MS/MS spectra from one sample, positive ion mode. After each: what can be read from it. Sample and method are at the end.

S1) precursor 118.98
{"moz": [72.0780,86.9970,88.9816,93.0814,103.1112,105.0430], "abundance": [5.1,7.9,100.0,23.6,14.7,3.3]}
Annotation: Reads as inorganic or metal-containing ion. A better scan would help confirm this. Confidence 0.78. RT = 8.0 min

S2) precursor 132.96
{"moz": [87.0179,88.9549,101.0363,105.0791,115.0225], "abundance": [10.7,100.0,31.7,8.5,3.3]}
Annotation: Reads as inorganic or metal-containing ion. A better scan would help confirm this. Confidence 0.78. RT = 9.1 min

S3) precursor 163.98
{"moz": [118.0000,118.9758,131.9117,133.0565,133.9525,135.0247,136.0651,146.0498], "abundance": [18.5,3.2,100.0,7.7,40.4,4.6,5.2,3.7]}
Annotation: Reads as inorganic or metal-containing ion. A better scan would help confirm this. Confidence 0.78. RT = 9.6 min

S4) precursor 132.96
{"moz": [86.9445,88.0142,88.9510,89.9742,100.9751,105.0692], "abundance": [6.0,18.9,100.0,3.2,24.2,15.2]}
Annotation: Reads as inorganic or metal-containing ion. A better scan would help confirm this. Confidence 0.78. RT = 9.9 min

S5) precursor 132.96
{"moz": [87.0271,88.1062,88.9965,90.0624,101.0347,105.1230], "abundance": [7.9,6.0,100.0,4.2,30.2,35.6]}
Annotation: Reads as inorganic or metal-containing ion. A better scan would help confirm this. Confidence 0.78. RT = 10.3 min

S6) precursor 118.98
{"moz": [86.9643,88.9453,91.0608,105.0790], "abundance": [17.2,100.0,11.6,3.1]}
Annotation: Reads as inorganic or metal-containing ion. A better scan would help confirm this. Confidence 0.78. RT = 11.0 min

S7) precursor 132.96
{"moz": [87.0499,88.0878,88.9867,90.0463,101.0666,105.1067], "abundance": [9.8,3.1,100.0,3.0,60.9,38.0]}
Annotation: Reads as inorganic or metal-containing ion. A better scan would help confirm this. Confidence 0.78. RT = 11.3 min

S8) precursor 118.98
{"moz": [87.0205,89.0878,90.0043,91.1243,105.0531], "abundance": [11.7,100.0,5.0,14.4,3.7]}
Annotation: Reads as inorganic or metal-containing ion. A better scan would help confirm this. Confidence 0.78. RT = 11.6 min

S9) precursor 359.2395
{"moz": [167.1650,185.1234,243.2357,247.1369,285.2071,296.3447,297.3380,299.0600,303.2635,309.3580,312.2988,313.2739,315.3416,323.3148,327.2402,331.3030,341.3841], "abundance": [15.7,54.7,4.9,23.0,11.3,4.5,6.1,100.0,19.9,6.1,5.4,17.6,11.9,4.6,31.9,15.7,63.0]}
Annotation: Reads as siloxane background ion. A better scan would help confirm this. Confidence 0.93. RT = 11.8 min

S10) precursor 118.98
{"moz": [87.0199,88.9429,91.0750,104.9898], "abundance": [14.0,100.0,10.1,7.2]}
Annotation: Reads as inorganic or metal-containing ion. A better scan would help confirm this. Confidence 0.78. RT = 12.9 min

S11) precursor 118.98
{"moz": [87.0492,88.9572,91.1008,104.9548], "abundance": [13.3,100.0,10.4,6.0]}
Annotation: Reads as inorganic or metal-containing ion. A better scan would help confirm this. Confidence 0.78. RT = 13.6 min

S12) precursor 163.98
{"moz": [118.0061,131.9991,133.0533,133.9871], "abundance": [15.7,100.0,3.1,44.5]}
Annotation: Reads as inorganic or metal-containing ion. A better scan would help confirm this. Confidence 0.78. RT = 15.0 min

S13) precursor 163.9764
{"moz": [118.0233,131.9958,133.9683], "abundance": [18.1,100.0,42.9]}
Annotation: Reads as inorganic or metal-containing ion. A better scan would help confirm this. Confidence 0.78. RT = 15.5 min

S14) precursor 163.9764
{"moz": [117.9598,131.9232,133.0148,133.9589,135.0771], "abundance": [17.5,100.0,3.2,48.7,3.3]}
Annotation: Reads as inorganic or metal-containing ion. A better scan would help confirm this. Confidence 0.72. RT = 16.0 min

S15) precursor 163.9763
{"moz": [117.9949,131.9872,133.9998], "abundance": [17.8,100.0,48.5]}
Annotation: Probably not a sample metabolite as such: nickel adduct ion, NiC7H6O+. A better scan would help confirm this. Confidence 0.66. RT = 16.4 min

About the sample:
MS platform: LTQ Orbitrap Velos (Thermo Scientific)
Run type: pooled QC
Project: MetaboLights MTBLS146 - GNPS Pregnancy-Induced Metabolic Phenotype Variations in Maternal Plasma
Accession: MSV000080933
